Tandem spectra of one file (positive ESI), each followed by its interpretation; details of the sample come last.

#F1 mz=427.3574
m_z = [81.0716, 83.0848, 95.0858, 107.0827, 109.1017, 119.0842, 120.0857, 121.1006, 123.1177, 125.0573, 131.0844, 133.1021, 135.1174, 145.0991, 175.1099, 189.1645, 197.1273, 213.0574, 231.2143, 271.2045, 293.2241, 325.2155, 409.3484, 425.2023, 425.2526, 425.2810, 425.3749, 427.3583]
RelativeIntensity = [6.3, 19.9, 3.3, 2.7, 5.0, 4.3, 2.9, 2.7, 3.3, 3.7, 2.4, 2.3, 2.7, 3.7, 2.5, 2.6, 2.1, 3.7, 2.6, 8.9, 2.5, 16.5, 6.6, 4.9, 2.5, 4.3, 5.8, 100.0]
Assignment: Ion formula C29H47O2+; adduct and structure open. Elutes at 677 s.

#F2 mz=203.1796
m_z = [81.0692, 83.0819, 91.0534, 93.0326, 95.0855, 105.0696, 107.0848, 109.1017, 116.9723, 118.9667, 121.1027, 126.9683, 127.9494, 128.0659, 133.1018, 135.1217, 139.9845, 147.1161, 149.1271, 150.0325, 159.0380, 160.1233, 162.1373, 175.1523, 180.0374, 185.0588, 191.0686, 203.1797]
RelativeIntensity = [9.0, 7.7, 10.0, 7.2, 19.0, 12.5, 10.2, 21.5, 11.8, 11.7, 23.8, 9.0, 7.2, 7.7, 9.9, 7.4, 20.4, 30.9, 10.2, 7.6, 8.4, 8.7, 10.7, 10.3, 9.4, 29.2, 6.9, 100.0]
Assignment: Ion formula C15H23+; adduct and structure open. Elutes at 670 s.

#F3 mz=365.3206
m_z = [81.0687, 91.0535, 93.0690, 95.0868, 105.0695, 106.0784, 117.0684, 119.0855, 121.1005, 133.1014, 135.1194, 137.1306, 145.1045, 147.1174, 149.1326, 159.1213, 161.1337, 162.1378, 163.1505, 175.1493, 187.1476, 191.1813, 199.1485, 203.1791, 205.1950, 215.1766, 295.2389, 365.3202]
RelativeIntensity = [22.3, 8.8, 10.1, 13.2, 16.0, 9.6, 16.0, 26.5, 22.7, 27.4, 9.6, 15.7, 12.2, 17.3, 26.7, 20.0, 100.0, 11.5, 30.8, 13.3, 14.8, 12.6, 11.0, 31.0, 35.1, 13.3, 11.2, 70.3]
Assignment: Low-mass fragments fit 149.1326 C11H17+, 147.1174 C11H15+, 133.1014 C10H13+, 121.1005 C9H13+, 119.0855 C9H11+, 105.0695 C8H9+, 93.0690 C7H9+, 91.0535 C7H7+. Elutes at 668 s.

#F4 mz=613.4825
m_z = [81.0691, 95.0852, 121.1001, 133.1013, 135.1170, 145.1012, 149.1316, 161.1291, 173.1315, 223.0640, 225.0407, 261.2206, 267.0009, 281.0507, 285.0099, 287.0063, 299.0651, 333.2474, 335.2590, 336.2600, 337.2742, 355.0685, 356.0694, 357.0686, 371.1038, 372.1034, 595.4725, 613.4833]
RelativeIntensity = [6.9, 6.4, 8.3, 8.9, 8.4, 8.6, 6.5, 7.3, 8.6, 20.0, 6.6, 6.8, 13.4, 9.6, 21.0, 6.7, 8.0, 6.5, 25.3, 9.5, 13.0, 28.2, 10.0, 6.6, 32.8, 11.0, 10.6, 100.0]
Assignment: Neutral losses: H2O to 595.4725. Low-mass fragments fit 145.1012 C11H13+, 135.1170 C10H15+, 133.1013 C10H13+, 95.0852 C7H11+, 81.0691 C6H9+. Elutes at 662 s.

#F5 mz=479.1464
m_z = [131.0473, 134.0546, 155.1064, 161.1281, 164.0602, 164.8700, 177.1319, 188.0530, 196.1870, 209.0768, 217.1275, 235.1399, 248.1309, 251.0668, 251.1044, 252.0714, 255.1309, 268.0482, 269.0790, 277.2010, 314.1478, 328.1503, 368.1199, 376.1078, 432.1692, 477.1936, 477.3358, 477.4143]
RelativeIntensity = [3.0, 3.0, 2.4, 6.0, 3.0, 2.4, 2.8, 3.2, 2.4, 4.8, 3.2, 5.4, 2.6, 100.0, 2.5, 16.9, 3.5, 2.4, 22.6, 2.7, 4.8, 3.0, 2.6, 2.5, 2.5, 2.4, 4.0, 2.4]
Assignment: Ion formula C28H24NaO6+; adduct and structure open. This scan alone may not settle the call. Elutes at 658 s.
Fragment ions: 251.0668 C14H12NaO3+; 269.0790 C14H14NaO4+

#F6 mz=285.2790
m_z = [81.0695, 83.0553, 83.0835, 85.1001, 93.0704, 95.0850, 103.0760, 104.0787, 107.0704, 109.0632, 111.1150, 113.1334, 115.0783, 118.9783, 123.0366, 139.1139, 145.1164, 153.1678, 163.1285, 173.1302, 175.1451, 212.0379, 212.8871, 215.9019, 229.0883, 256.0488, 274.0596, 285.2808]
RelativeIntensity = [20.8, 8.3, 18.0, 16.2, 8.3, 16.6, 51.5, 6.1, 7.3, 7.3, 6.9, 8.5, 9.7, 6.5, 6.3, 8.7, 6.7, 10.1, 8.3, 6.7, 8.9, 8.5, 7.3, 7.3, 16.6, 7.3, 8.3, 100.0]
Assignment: Low-mass fragments fit 103.0760 C5H11O2+, 81.0695 C6H9+. Elutes at 655 s.

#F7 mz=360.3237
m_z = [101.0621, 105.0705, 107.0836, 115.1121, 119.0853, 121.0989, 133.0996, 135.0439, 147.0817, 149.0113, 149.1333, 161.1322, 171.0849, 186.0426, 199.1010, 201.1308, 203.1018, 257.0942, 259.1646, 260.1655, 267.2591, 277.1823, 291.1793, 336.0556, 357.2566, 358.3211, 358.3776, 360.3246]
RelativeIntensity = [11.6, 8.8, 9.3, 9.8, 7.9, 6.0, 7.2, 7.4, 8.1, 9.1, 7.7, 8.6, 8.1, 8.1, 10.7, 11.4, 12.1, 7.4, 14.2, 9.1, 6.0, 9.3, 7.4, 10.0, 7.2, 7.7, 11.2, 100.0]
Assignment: Ion formula C22H43NNaO+; adduct and structure open. Another ion of the same compound would help confirm this. Elutes at 678 s.

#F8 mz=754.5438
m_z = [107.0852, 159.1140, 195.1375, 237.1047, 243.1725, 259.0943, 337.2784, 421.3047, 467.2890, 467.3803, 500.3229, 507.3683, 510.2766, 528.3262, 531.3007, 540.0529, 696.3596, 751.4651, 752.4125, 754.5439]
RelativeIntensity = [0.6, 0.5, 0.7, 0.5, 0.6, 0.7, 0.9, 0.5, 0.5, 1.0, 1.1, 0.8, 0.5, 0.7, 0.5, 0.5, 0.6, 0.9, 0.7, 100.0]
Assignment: A weak lead: HexCer 34:1;O4, C40H77NO10, [M+Na]+. This scan alone may not settle the call. Elutes at 665 s.
Fragment ions: 107.0852 C8H11+; 195.1375 C12H19O2+; 243.1725 C15H24NaO+; 500.3229 C26H46NO8+; 507.3683 C28H52NaO6+; 754.5439 C40H77NNaO10+ precursor

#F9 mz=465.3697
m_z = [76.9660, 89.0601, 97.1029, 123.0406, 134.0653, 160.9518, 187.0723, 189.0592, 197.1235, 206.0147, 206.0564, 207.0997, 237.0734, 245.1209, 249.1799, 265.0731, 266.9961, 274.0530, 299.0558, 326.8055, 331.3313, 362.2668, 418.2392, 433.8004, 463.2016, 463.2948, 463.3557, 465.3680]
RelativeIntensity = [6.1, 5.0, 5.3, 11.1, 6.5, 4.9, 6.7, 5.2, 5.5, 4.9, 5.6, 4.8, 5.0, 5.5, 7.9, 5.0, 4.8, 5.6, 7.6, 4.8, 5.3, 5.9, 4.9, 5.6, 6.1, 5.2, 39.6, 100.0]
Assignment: Tentative composition C30H50NaO2+. Another ion of the same compound would help confirm this. Elutes at 670 s.

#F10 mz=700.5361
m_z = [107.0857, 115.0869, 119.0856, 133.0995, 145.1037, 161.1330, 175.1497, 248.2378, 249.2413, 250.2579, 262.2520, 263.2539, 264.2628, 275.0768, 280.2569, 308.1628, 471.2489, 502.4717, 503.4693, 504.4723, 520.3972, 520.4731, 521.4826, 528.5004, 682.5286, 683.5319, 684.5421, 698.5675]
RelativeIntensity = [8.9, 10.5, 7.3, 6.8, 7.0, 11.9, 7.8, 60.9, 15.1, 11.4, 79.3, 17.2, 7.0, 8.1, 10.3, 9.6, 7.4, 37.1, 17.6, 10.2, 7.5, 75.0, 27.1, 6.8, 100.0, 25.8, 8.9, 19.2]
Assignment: Probably HexCer 33:2;O3, C39H73NO9, as [M+H]+. Elutes at 665 s.
Fragment ions: 107.0857 C8H11+; 119.0856 C9H11+; 161.1330 C12H17+; 248.2378 C17H30N+; 262.2520 C18H32N+; 275.0768 C11H15O8+; 308.1628 C20H22NO2+; 502.4717 C34H62O2+•; 520.4731 C33H62NO3+; 528.5004 C32H66NO4+; 682.5286 C39H72NO8+

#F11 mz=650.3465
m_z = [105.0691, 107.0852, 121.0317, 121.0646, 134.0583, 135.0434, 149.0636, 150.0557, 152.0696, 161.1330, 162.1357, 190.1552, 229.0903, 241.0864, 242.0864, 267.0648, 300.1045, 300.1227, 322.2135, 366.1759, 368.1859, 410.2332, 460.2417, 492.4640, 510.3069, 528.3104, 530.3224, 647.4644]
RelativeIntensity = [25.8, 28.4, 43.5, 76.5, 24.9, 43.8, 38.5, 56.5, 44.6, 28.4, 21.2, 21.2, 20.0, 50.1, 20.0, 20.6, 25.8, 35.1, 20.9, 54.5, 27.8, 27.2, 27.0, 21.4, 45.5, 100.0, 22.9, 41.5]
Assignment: Low-mass fragments fit 161.1330 C12H17+, 107.0852 C8H11+, 105.0691 C8H9+. Elutes at 657 s.

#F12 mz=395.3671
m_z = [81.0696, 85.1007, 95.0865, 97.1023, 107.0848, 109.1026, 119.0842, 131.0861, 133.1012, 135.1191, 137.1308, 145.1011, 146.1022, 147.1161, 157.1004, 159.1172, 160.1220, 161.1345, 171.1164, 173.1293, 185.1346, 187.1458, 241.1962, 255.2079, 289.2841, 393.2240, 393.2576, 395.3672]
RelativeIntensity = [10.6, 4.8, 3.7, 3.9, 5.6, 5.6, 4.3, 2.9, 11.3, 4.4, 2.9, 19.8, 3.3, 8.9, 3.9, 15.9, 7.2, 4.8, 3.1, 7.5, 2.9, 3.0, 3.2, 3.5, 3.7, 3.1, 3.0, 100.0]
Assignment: Tentative composition C29H47+. Likely class: Steroids and steroid derivatives. Elutes at 670 s.
Fragment ions: 81.0696 C6H9+; 85.1007 C6H13+; 95.0865 C7H11+; 107.0848 C8H11+; 131.0861 C10H11+; 133.1012 C10H13+; 145.1011 C11H13+; 147.1161 C11H15+; 157.1004 C12H13+; 159.1172 C12H15+; 171.1164 C13H15+; 241.1962 C18H25+; 395.3672 C29H47+ precursor
Candidates, with the chance of each: Ikshusterol, CCC(CCC(C)C1CCC2C3C(O)C=C4CC(O)CCC4(C)C3CCC12C)C(C)C as [M+H-2H2O]+ 19%; Stigmast-4-ene-3,6-diol, CCC(CCC(C)C1CCC2C3CC(O)C4=CC(O)CCC4(C)C3CCC12C)C(C)C as [M+H-2H2O]+ 4%; CCC(CCC(C)C1CCC2C3C=CC4=CC=CCC4(C)C3CCC12C)C(C)C as [M+H]+ 4%; something else 73%

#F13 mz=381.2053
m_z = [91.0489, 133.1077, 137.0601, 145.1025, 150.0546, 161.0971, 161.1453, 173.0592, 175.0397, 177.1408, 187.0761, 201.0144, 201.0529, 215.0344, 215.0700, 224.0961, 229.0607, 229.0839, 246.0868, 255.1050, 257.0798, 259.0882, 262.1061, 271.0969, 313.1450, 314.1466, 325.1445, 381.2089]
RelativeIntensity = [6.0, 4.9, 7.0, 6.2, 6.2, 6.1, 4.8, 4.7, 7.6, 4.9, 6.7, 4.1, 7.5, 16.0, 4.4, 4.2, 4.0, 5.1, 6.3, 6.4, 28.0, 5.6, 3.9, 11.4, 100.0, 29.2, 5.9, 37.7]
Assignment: Ion C24H29O4+, likely [M+H]+ of C24H28O4; structure open. This scan alone may not settle the call. Elutes at 658 s.
Fragment ions: 137.0601 C8H9O2+; 173.0592 C11H9O2+; 175.0397 C10H7O3+; 187.0761 C12H11O2+; 215.0344 C12H7O4+; 215.0700 C13H11O3+; 257.0798 C15H13O4+; 271.0969 C16H15O4+; 313.1450 C19H21O4+; 325.1445 C20H21O4+; 381.2089 C24H29O4+ precursor
Candidates for C24H28O4 [M+H]+, with the chance of each: Ponfolin, C=CC(C)(C)Oc1c2c(c(C(C)(C)C=C)c3oc(=O)ccc13)OC(C)(C)C=C2 34%; Clausarin, C=CC(C)(C)c1cc2c(O)c3c(c(C(C)(C)C=C)c2oc1=O)OC(C)(C)C=C3 4%; something else 62%

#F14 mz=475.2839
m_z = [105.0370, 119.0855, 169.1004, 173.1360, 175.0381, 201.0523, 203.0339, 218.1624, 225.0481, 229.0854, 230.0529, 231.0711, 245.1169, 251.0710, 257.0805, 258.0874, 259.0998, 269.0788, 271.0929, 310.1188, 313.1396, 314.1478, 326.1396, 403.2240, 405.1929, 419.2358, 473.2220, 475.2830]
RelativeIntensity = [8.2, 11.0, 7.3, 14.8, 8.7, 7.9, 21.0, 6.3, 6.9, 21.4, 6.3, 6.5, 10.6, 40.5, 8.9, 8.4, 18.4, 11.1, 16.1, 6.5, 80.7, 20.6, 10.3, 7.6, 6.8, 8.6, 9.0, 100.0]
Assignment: Low-mass fragments fit 169.1004 C13H13+, 119.0855 C9H11+. Ranked ion formulas (unconfirmed): C23H43N2O6S+ 0.34. Elutes at 669 s.

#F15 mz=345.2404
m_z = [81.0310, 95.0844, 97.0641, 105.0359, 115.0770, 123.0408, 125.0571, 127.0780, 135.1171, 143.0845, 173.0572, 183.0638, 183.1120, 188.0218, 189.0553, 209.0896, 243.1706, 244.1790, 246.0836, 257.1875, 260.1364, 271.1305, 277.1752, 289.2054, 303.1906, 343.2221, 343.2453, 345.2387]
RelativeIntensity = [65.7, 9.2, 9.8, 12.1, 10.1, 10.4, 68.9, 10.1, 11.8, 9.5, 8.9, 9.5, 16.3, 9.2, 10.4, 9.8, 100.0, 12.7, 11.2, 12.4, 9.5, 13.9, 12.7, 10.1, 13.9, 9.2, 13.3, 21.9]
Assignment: Tentative composition C20H34NaO3+. Elutes at 678 s.
Fragment ions: 81.0310 C3H6NaO+; 97.0641 C6H9O+; 123.0408 C5H8NaO2+; 125.0571 C5H10NaO2+; 135.1171 C10H15+; 173.0572 C9H10NaO2+; 243.1706 C15H24NaO+; 257.1875 C16H26NaO+; 345.2387 C20H34NaO3+ precursor

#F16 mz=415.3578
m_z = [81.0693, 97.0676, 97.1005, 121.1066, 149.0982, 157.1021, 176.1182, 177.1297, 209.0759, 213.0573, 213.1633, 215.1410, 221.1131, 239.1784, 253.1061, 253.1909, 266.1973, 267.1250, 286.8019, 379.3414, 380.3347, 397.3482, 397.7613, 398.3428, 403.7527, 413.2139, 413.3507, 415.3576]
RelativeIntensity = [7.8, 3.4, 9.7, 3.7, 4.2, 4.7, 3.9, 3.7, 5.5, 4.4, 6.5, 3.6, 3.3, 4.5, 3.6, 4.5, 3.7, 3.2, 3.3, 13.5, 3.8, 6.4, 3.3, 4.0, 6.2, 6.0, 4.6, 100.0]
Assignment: Tentative composition C28H47O2+. Elutes at 667 s.

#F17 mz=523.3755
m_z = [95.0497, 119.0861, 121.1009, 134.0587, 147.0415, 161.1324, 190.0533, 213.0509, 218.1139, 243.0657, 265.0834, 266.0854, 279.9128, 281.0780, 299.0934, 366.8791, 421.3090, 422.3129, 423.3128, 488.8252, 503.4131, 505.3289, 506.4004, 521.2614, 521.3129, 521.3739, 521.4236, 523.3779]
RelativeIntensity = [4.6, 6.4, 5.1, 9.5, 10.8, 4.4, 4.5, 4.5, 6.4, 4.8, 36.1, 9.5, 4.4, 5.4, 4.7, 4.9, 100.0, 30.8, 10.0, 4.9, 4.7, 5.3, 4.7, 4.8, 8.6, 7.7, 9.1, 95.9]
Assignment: Tentative composition C32H52NaO4+. Elutes at 670 s.
Fragment ions: 95.0497 C6H7O+; 119.0861 C9H11+; 121.1009 C9H13+; 147.0415 C7H8NaO2+; 161.1324 C12H17+; 523.3779 C32H52NaO4+ precursor

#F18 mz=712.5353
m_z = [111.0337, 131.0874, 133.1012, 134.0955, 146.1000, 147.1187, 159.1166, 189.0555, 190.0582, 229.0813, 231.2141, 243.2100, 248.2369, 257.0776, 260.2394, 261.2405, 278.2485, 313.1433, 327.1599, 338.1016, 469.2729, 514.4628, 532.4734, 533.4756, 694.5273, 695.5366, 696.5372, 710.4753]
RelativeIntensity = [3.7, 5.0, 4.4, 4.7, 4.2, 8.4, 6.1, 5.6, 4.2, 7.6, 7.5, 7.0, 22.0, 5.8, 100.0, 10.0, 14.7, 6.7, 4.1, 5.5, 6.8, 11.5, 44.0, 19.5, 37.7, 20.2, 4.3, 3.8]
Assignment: Ion formula C40H74NO9+; adduct and structure open. Likely class: Sphingolipids. Elutes at 659 s.
Fragment ions: 133.1012 C10H13+; 134.0955 C9H12N+; 159.1166 C12H15+; 189.0555 C11H9O3+; 243.2100 C18H27+; 248.2369 C17H30N+; 278.2485 C18H32NO+; 313.1433 C19H21O4+; 327.1599 C20H23O4+; 514.4628 C34H60NO2+; 532.4734 C34H62NO3+; 694.5273 C40H72NO8+; 695.5366 C40H73NO8+•

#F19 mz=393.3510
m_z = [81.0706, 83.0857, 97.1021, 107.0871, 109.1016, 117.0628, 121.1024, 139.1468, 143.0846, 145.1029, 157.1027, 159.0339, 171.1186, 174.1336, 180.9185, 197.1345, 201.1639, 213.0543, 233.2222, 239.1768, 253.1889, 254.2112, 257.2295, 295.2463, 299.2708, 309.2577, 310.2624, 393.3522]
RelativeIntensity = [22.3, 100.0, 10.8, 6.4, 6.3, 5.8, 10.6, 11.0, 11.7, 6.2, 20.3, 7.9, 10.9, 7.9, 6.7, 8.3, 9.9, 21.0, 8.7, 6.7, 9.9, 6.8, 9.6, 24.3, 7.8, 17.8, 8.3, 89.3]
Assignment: Tentative composition C29H45+. This scan alone may not settle the call. Elutes at 658 s.
Fragment ions: 81.0706 C6H9+; 83.0857 C6H11+; 97.1021 C7H13+; 109.1016 C8H13+; 143.0846 C11H11+; 201.1639 C15H21+; 309.2577 C23H33+; 393.3522 C29H45+ precursor
Candidates, with the chance of each: 7alpha-Hydroxystigmasterol, CCC(C=CC(C)C1CCC2C3C(O)C=C4CC(O)CCC4(C)C3CCC12C)C(C)C as [M+H-2H2O]+ 6%; CCC(C=CC(C)C1CCC2C3C=CC4=CC=CCC4(C)C3CCC12C)C(C)C as [M+H]+ 4%; CCC(C=CC(C)C1CCC2C3CC=C4CC(O)CC(O)C4(C)C3CCC12C)C(C)C as [M+H-2H2O]+ 4%; something else 86%

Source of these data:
Species: Citrus sinensis
Instrument: maXis 4G
Preparation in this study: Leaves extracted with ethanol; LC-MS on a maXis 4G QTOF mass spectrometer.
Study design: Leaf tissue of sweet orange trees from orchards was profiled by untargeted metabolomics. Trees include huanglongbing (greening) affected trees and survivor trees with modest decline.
Method: maXis 4G LC-MS
Material: leaf
Extract: ethanol
Study: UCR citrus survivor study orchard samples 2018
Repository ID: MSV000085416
